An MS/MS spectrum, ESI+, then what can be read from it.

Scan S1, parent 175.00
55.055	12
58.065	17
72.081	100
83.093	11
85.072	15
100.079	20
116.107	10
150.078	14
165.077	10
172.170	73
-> Likely inorganic or metal-containing ion. This scan alone may not settle the call. Confidence 0.78. RT 7.2 min.

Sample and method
Study organism: Air samples (PM2.5)
MS platform: Q Exactive HF-X
Study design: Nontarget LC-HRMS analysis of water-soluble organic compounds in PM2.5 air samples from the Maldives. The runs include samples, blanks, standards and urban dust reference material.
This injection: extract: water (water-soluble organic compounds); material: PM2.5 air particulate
Data set: MCOH LC-Orbitrap HRMS ESI+ WSOC Dataset
